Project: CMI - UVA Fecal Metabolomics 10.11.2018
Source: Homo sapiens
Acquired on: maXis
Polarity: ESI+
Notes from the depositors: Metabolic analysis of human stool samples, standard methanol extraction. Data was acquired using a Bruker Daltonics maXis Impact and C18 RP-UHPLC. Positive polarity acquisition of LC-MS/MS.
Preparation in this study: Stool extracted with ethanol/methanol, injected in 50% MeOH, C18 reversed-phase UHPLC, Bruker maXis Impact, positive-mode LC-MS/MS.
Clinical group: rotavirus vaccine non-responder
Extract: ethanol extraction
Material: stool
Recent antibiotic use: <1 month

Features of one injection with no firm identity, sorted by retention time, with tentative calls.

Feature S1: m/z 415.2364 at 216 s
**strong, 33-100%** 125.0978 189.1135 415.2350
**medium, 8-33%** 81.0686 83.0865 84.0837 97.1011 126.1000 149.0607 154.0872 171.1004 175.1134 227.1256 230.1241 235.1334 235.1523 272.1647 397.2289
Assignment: Ion formula probably C21H35O8+. A better scan would help confirm this.

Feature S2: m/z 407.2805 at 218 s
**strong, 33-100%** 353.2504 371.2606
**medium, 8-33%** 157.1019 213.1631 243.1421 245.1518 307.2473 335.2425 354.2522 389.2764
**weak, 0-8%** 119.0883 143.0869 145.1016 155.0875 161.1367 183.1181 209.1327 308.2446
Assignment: Tentatively 3-alpha-7-beta-12-keto, CC(CCC(=O)O)C1CCC2C3C(O)CC4CC(O)CCC4(C)C3CC(=O)C12C (C24H38O5, [M+H]+). Confidence 0.55.
Ranked candidates for C24H38O5 [M+H]+: 3-alpha-7-beta-12-keto, CC(CCC(=O)O)C1CCC2C3C(O)CC4CC(O)CCC4(C)C3CC(=O)C12C 55%; 3alpha,12beta-Dihydroxy-11-oxo-5beta-cholan-24-oic Acid, CC(CCC(=O)O)C1CCC2C3CCC4CC(O)CCC4(C)C3C(=O)C(O)C12C 5%; CC(CCC(=O)O)C1CC(=O)C2C3CCC4CC(O)CCC4(C)C3CC(O)C12C 4%; none of these 36%
Peak assignments: 371.2606 C24H35O3+ (2 H2O lost); 353.2504 C24H33O2+ (3 H2O lost); 307.2473 C16H35O5+; 213.1631 C16H21+; 209.1327 C16H17+; 183.1181 C14H15+; 157.1019 C12H13+; 145.1016 C11H13+; 143.0869 C11H11+

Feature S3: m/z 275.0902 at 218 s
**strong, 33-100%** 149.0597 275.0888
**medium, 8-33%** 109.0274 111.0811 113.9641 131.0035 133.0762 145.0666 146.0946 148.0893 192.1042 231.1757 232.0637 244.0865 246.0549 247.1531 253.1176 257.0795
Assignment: Ion formula probably C13H16NaO5+.

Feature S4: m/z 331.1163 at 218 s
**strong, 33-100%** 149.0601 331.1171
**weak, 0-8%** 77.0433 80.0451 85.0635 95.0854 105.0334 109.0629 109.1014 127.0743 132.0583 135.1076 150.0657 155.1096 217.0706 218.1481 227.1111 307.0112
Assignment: Ion formula probably C16H20NaO6+. Confidence 0.68.
Peak assignments: 331.1171 C16H20NaO6+ precursor; 149.0601 C9H9O2+; 109.1014 C8H13+; 105.0334 C7H5O+

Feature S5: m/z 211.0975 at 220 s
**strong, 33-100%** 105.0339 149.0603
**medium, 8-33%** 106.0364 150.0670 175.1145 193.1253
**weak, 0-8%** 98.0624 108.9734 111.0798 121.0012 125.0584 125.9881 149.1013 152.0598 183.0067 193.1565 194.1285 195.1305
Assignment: C11H15O4+; most likely C11H14O4 as [M+H]+. No structure assigned. A better scan would help confirm this. Confidence 0.77.
Ranked candidates for C11H14O4 [M+H]+: 2-(2-Hydroxyethoxy)ethyl benzoate, O=C(OCCOCCO)c1ccccc1 28%; none of these 72%
Peak assignments: 149.0603 C9H9O2+ (C2H6O2 lost); 105.0339 C7H5O+

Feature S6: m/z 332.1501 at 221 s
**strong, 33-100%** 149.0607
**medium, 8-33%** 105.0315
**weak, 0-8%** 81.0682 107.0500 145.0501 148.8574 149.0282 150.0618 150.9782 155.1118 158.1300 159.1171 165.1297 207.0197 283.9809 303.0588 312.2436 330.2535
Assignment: Ion formula probably C18H22NO5+. Confidence 0.88.
Peak assignments: 149.0607 C9H9O2+; 145.0501 C6H9O4+

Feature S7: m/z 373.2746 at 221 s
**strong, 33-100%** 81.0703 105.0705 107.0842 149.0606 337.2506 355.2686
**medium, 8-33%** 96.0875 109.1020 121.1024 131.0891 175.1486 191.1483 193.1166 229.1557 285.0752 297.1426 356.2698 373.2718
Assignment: The ion is C24H37O3+.

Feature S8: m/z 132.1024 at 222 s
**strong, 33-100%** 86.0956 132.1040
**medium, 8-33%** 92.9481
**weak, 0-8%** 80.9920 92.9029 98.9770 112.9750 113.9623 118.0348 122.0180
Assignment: The ion is C6H14NO2+. A better scan would help confirm this.
